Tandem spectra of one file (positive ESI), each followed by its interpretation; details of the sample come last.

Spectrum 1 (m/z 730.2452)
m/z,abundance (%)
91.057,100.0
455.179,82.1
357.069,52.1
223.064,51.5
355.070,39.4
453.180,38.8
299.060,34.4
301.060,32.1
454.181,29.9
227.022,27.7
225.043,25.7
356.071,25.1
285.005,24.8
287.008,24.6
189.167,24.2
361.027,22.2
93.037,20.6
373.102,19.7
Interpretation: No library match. Formula: undetermined. RT 12.1 min.

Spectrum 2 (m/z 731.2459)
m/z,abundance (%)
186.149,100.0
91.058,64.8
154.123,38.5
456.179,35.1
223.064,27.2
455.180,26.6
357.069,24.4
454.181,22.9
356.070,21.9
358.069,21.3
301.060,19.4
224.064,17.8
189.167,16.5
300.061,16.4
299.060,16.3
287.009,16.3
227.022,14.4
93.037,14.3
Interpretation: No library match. Formula: undetermined. Low-mass fragments fit 154.123 C9H16NO+. RT 12.1 min.

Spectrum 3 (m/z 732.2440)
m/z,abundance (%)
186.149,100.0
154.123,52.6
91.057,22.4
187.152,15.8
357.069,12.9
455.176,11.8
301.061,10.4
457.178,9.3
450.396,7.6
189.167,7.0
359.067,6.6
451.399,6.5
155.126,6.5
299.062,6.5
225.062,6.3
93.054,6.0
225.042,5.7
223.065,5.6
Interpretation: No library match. Formula: undetermined. Low-mass fragments fit 154.123 C9H16NO+, 93.054 C3H9O3+. RT 12.1 min.

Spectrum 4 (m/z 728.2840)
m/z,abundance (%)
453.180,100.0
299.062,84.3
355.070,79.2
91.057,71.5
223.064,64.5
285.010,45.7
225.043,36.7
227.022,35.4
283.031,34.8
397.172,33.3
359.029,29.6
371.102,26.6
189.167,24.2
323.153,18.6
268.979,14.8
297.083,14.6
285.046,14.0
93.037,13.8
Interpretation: Likely siloxane background ion. RT 12.1 min.

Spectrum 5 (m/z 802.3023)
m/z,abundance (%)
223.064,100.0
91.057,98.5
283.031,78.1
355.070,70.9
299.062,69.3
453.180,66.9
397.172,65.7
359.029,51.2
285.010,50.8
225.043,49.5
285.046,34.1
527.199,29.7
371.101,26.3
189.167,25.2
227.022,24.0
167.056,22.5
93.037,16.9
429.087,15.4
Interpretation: Likely siloxane background ion. RT 12.8 min.

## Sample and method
Source given for the study: environmental samples
Acquired on: Q Exactive
Preparation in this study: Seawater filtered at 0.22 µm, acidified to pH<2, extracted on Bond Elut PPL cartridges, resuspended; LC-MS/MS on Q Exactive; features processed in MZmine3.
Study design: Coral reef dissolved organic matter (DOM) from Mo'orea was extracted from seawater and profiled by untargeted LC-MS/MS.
Method: Q Exactive LC-MS/MS, PPL extract
Material: seawater DOM (PPL extract)
Setting: coral reef, Mo'orea
Project: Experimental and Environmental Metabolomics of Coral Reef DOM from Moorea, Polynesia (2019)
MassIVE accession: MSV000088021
